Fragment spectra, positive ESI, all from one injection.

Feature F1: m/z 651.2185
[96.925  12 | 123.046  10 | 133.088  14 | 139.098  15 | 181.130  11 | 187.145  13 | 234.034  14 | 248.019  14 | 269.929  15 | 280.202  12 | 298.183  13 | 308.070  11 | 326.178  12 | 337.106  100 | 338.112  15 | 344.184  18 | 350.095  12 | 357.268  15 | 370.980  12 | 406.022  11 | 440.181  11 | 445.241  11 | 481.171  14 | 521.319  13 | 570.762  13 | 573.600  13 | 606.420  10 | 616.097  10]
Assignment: Best ion formula, uncertain: C36H36NaO10+. Another ion of the same compound would help confirm this. Elutes at 191 s.

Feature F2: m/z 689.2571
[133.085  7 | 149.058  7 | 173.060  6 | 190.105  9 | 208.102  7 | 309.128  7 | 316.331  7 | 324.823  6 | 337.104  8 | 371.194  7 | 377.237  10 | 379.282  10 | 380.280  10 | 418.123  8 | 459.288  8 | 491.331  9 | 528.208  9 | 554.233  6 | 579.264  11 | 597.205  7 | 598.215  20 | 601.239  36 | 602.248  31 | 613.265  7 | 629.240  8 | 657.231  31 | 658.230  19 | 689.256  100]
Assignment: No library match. No formula scored well. Mass differences fit CH4O to 657.231, C2H4O2 to 629.240. Elutes at 494 s.

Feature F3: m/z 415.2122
[58.045  9 | 83.055  10 | 91.051  30 | 91.064  16 | 105.070  11 [C8H9+] | 107.086  18 [C8H11+] | 119.087  100 [C9H11+] | 120.088  12 | 123.081  8 [C8H11O+] | 125.038  8 | 125.109  8 | 128.059  10 | 130.832  9 | 135.082  20 [C9H11O+] | 144.110  12 | 159.118  10 | 185.019  11 | 189.166  12 | 190.088  9 | 197.102  9 [C7H17O6+] | 242.261  9 | 258.792  8 | 266.021  9 | 282.195  11 | 283.171  9 [C19H23O2+ (loss of C5H8O4)] | 350.675  10 | 393.211  9 | 396.137  8]
Assignment: Ion C24H31O6+, likely [M+H]+ of C24H30O6; structure open. Confidence 0.70. Elutes at 336 s.

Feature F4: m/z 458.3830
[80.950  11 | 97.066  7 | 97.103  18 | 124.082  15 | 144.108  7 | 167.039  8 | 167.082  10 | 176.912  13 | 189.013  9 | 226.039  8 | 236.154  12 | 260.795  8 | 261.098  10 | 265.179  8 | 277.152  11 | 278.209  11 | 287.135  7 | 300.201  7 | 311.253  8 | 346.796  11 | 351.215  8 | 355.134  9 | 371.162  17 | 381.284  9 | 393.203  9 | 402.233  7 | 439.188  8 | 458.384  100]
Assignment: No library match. No formula scored well. Low-mass fragments fit 97.066 C6H9O+. Elutes at 387 s.

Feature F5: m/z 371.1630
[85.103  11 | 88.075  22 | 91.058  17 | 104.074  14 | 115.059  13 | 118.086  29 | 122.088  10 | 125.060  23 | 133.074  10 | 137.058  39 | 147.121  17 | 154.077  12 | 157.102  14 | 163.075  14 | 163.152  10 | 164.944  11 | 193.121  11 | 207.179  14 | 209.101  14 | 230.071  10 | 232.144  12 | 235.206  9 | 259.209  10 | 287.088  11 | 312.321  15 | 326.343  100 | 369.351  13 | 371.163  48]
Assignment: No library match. No formula scored well. Low-mass fragments fit 157.102 C12H13+, 118.086 C5H12NO2+, 88.075 C4H10NO+. Elutes at 397 s.

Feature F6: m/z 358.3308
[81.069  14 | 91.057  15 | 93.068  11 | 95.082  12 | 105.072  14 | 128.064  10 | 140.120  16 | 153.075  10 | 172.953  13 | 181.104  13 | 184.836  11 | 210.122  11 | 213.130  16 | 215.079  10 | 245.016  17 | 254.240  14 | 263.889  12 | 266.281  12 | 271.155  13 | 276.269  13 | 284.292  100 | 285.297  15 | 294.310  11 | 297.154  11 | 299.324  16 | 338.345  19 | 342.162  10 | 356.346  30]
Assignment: Best ion formula, uncertain: C21H44NO3+. Much of the strong signal is not assigned to this ion. Elutes at 372 s.

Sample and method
Organism or sample type: Porites
MS platform: maXis
Study design: Coral (Porites) samples were collected to allow 3D visualization of the coral metabolome.
Material: coral tissue
Study: 3D Coral Metabolomics
Keywords: coral
Accession: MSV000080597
